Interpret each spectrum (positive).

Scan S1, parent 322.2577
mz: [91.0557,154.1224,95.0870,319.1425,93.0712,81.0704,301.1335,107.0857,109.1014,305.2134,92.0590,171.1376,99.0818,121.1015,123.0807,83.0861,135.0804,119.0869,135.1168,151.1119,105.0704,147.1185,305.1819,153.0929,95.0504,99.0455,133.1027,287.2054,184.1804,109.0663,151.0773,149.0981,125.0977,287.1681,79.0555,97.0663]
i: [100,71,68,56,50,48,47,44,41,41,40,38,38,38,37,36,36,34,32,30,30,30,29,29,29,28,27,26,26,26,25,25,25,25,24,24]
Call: Tentative composition C16H36NO5+. This scan alone may not settle the call. RT 4.3 min.

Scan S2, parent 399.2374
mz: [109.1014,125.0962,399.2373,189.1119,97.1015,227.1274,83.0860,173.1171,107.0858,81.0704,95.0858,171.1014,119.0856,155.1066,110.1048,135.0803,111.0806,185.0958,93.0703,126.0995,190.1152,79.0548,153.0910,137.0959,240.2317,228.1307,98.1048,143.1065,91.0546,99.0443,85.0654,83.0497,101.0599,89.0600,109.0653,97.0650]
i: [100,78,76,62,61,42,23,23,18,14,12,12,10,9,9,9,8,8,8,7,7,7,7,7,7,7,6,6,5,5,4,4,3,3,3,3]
assignment: ["C8H13+","C8H13O+","C21H35O7+ precursor","C9H17O4+","C7H13+","C12H19O4+","C6H11+","C9H17O3+","C8H11+","C6H9+","C7H11+","C9H15O3+","C9H11+","C9H15O2+",null,"C9H11O+","C7H11O+","C13H13O+","C7H9+",null,null,"C6H7+","C9H13O2+","C9H13O+",null,null,null,"C8H15O2+","C7H7+","C5H7O2+","C5H9O+","C5H7O+",null,null,null,null]
Call: Likely formula C21H34O7 ([M+H]+, ion C21H35O7+). (p = 0.73). RT 4.3 min.

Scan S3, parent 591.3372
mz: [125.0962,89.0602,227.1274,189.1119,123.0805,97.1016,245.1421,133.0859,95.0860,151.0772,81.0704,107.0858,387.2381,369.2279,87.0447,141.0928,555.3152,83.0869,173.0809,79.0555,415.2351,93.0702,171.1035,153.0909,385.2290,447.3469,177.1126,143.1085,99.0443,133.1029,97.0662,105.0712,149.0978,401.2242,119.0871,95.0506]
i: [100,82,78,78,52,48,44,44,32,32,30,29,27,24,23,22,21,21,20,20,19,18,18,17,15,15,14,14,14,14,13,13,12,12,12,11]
assignment: ["C8H13O+","C4H9O2+","C12H19O4+","C9H17O4+","C8H11O+","C7H13+",null,null,"C7H11+",null,"C6H9+","C8H11+","C20H35O7+","C20H33O6+","C4H7O2+",null,"C29H47O10+ (2 H2O lost)",null,"C8H13O4+",null,"C21H35O8+","C7H9+",null,"C9H13O2+",null,null,"C8H17O4+",null,"C5H7O2+",null,null,null,null,null,null,null]
Call: Tentative composition C29H51O12+. This ion alone may not settle the call. (p = 0.73). RT 4.3 min.

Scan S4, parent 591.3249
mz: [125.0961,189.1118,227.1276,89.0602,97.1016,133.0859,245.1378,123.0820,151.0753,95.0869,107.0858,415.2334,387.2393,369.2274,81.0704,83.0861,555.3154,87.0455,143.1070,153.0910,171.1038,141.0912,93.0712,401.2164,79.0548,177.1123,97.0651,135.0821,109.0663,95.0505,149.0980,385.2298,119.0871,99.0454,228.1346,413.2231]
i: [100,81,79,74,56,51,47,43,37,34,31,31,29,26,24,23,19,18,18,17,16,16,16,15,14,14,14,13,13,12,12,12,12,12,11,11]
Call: Small ions: 143.1070 C8H15O2+, 141.0912 C8H13O2+, 107.0858 C8H11+, 97.1016 C7H13+, 97.0651 C6H9O+, 89.0602 C4H9O2+, 83.0861 C6H11+, 81.0704 C6H9+, 79.0548 C6H7+. Often a marker: 89.0602 (polyethylene glycol unit); isomers are possible. RT 4.3 min.

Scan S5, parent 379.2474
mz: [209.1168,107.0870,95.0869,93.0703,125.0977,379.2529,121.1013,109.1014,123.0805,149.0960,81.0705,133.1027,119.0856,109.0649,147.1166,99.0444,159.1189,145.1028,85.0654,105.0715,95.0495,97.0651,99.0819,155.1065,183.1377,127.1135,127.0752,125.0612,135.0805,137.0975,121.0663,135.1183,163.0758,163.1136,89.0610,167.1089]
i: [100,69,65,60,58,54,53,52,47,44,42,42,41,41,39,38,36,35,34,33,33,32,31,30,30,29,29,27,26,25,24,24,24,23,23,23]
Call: Small ions: 147.1166 C11H15+, 123.0805 C8H11O+, 121.1013 C9H13+, 119.0856 C9H11+, 109.1014 C8H13+, 109.0649 C7H9O+, 99.0444 C5H7O2+, 97.0651 C6H9O+, 95.0495 C6H7O+, 93.0703 C7H9+, 85.0654 C5H9O+, 81.0705 C6H9+. RT 4.3 min.

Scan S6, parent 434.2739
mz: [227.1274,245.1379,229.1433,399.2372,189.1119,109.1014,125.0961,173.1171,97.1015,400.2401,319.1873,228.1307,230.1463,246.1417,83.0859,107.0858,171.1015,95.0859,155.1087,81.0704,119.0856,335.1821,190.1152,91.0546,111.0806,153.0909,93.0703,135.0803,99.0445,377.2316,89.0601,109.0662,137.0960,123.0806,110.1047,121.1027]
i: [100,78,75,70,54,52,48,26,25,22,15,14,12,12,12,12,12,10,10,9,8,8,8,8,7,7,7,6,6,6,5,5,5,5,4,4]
assignment: ["C12H19O4+","C12H21O5+","C12H21O4+","C21H35O7+ (H2O + NH3 lost)","C9H17O4+","C8H13+","C8H13O+","C9H17O3+","C7H13+",null,null,null,null,null,"C6H11+","C8H11+","C9H15O3+","C7H11+",null,"C6H9+","C9H11+",null,null,"C7H7+","C7H11O+","C9H13O2+","C7H9+","C9H11O+","C5H7O2+",null,"C4H9O2+",null,"C9H13O+","C8H11O+",null,null]
Call: Likely formula C21H36O8 ([M+NH4]+, ion C21H40NO8+). (p = 0.99). RT 4.3 min.

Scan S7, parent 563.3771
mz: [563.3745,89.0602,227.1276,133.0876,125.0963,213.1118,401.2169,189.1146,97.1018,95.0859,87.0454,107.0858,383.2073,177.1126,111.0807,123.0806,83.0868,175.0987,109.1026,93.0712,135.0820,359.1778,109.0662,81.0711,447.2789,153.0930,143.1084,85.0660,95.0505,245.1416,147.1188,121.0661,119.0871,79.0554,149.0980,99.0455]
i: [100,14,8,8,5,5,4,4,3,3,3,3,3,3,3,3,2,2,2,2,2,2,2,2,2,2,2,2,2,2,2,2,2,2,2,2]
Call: Tentative composition C27H56NaO10+. This ion alone may not settle the call. RT 4.3 min.

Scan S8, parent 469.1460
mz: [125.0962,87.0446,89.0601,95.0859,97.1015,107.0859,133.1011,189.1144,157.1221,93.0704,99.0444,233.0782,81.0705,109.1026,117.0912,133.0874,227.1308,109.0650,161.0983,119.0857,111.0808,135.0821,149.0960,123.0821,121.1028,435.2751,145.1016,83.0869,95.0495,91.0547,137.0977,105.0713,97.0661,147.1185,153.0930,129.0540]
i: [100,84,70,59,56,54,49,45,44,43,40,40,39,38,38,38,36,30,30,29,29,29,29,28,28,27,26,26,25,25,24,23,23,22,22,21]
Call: Small ions: 145.1016 C11H13+, 125.0962 C8H13O+, 119.0857 C9H11+, 117.0912 C6H13O2+, 111.0808 C7H11O+, 109.0650 C7H9O+, 107.0859 C8H11+, 99.0444 C5H7O2+, 97.1015 C7H13+, 95.0859 C7H11+, 95.0495 C6H7O+, 93.0704 C7H9+, 91.0547 C7H7+, 89.0601 C4H9O2+, 87.0446 C4H7O2+, 81.0705 C6H9+. Often a marker: 91.0547 (benzyl or tropylium), 89.0601 (polyethylene glycol unit); isomers are possible. Tentative formulas, best first: C20H25N2O11+ (score 0.23, explains 87%). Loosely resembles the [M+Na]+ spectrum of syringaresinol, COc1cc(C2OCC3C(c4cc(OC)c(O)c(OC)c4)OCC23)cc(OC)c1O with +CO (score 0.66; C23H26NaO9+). RT 4.3 min.

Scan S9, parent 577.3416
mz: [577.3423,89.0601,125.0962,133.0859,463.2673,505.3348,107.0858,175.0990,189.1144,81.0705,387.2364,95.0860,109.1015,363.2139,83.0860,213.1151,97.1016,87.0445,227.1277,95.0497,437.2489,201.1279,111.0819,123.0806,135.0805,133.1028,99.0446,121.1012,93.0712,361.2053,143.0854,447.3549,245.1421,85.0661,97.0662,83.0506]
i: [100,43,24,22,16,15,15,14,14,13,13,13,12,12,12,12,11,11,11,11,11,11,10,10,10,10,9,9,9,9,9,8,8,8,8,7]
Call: Small ions: 143.0854 C11H11+, 125.0962 C8H13O+, 123.0806 C8H11O+, 121.1012 C9H13+, 109.1015 C8H13+, 107.0858 C8H11+, 99.0446 C5H7O2+, 97.1016 C7H13+, 95.0860 C7H11+, 95.0497 C6H7O+, 89.0601 C4H9O2+, 87.0445 C4H7O2+, 83.0860 C6H11+, 81.0705 C6H9+. Often a marker: 89.0601 (polyethylene glycol unit); isomers are possible. RT 4.3 min.

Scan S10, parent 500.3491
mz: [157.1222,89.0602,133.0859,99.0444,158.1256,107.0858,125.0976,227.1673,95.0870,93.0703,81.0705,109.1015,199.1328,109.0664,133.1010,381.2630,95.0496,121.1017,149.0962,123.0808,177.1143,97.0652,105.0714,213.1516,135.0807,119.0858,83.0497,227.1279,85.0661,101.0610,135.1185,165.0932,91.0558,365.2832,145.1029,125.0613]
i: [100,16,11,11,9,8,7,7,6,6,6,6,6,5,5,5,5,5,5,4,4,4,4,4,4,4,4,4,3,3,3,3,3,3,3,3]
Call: Small ions: 109.1015 C8H13+, 107.0858 C8H11+, 99.0444 C5H7O2+, 93.0703 C7H9+, 89.0602 C4H9O2+, 81.0705 C6H9+. Often a marker: 89.0602 (polyethylene glycol unit); isomers are possible. RT 4.3 min.

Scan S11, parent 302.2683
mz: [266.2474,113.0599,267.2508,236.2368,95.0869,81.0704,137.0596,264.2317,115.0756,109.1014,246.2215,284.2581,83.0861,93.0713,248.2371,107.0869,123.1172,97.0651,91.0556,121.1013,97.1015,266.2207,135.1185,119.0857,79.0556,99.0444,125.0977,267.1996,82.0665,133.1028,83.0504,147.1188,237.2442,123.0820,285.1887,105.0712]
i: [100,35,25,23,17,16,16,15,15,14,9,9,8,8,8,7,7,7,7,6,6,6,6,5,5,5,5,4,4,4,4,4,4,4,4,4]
assignment: ["C17H32NO+ (2 H2O lost)","C6H9O2+",null,"C16H30N+ (CH6O3 lost)",null,"C6H9+",null,null,"C6H11O2+","C8H13+",null,"C17H34NO2+ (H2O lost)","C6H11+",null,"C17H30N+ (3 H2O lost)",null,"C9H15+","C6H9O+",null,"C9H13+","C7H13+",null,null,"C9H11+",null,"C5H7O2+",null,null,null,null,null,null,null,null,null,null]
Call: Likely formula C17H35NO3 ([M+H]+, ion C17H36NO3+). (p = 0.75). RT 4.3 min.

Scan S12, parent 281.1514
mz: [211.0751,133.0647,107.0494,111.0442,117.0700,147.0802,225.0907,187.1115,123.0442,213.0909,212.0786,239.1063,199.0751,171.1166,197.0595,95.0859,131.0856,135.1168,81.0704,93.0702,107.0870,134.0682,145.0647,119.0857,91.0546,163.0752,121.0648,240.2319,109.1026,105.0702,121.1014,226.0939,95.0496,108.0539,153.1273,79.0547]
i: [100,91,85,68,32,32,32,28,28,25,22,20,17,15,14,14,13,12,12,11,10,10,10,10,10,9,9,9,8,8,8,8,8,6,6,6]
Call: Small ions: 171.1166 C13H15+, 135.1168 C10H15+, 131.0856 C10H11+, 123.0442 C7H7O2+, 121.1014 C9H13+, 121.0648 C8H9O+, 119.0857 C9H11+, 117.0700 C9H9+, 111.0442 C6H7O2+, 107.0494 C7H7O+, 105.0702 C8H9+, 95.0859 C7H11+, 95.0496 C6H7O+, 93.0702 C7H9+, 91.0546 C7H7+, 81.0704 C6H9+, 79.0547 C6H7+. RT 4.3 min.

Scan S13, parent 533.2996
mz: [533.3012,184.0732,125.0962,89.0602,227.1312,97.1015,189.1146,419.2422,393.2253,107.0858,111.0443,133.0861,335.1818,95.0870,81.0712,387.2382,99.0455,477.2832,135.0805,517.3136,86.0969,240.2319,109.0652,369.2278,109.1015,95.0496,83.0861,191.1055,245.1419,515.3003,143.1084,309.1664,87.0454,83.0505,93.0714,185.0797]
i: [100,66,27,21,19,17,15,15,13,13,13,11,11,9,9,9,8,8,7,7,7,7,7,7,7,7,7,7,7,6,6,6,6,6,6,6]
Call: Small ions: 135.0805 C9H11O+, 125.0962 C8H13O+, 111.0443 C6H7O2+, 109.1015 C8H13+, 109.0652 C7H9O+, 107.0858 C8H11+, 97.1015 C7H13+, 95.0496 C6H7O+, 89.0602 C4H9O2+, 86.0969 C5H12N+, 83.0861 C6H11+. Often a marker: 89.0602 (polyethylene glycol unit); isomers are possible. RT 4.4 min.

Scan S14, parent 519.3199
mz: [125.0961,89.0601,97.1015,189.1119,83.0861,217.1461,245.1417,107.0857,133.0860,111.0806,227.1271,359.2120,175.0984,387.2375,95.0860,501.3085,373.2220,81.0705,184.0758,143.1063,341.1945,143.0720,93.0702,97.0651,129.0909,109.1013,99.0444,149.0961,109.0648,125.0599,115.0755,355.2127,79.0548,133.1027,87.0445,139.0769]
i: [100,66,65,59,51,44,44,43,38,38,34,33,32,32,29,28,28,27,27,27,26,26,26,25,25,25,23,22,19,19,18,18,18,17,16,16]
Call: Small ions: 125.0599 C7H9O2+, 115.0755 C6H11O2+, 111.0806 C7H11O+, 109.1013 C8H13+, 109.0648 C7H9O+, 107.0857 C8H11+, 99.0444 C5H7O2+, 97.1015 C7H13+, 97.0651 C6H9O+, 95.0860 C7H11+, 93.0702 C7H9+, 89.0601 C4H9O2+, 87.0445 C4H7O2+, 83.0861 C6H11+, 81.0705 C6H9+, 79.0548 C6H7+. Often a marker: 89.0601 (polyethylene glycol unit); isomers are possible. Tentative formulas, best first: C25H48N2O7P+ (score 0.47, explains 100%). RT 4.3 min.

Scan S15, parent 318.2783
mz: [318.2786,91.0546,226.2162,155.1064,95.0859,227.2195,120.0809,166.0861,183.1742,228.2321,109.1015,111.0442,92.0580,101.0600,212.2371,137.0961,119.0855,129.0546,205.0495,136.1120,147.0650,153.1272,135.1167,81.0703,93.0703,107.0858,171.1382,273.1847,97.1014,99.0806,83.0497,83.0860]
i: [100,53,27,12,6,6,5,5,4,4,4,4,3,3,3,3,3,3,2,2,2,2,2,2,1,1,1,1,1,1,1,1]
assignment: ["C21H36NO+ precursor","C7H7+","C14H28NO+ (C7H8 lost)",null,"C7H11+",null,"C8H10N+",null,"C12H23O+","C14H30NO+ (C7H6 lost)","C8H13+",null,null,null,"C14H30N+","C9H13O+","C9H11+",null,null,null,null,null,null,null,null,null,null,null,null,null,null,null]
Call: Likely formula C21H36NO ([M]+, ion C21H36NO+). (p = 0.86). RT 4.3 min.
Structure candidates for C21H36NO [M]+, most likely first: CC(=O)CCCCCCCCCC[N+](C)(C)Cc1ccccc1 (in silico) (0.10); none of these (0.90)

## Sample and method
Listed for the study as a whole: Homo sapiens, environmental samples
Acquired on: Orbitrap (Q-Exactive)
Study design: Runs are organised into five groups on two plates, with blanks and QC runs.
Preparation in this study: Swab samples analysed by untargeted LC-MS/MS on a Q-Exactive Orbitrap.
Sample: material: swab
